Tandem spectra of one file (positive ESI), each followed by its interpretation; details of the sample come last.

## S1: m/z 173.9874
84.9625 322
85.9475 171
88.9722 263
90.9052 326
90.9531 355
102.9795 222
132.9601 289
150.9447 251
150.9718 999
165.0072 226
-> Reads as inorganic or metal-containing ion. This scan alone may not settle the call. (p = 0.78). Retention 1.4 min.

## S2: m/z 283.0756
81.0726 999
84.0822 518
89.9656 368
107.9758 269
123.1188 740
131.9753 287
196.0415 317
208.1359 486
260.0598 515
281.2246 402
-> Unassigned. Retention 2.3 min.

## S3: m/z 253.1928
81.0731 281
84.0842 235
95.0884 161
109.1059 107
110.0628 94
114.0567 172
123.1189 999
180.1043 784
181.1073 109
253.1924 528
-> Unknown. Retention 2.3 min.

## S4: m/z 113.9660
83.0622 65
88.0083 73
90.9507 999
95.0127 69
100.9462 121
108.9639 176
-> Probably not a sample metabolite as such: iron adduct ion, FeC2H4NO+. (p = 0.96). Retention 0.2 min.

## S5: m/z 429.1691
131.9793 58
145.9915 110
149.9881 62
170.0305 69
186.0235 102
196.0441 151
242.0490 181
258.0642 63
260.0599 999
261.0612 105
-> Formula candidates: C19H29N2O7S+ 0.09. Retention 2.3 min.

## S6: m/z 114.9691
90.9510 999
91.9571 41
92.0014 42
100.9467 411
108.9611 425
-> Reads as inorganic or metal-containing ion. (p = 0.80). Retention 2.2 min.

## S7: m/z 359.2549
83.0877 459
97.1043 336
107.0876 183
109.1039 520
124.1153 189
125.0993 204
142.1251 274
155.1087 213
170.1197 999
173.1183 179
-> Tentative composition C18H35N2O5+. Another ion of the same compound would help confirm this. Much of the strong signal is not assigned to this ion. Retention 2.3 min.

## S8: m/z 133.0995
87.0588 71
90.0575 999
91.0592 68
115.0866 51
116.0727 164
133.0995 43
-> Neutral losses: NH3 to 116.0727. Retention 0.3 min.

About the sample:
Mass spectrometer: maXis
Run type: pooled QC
Study: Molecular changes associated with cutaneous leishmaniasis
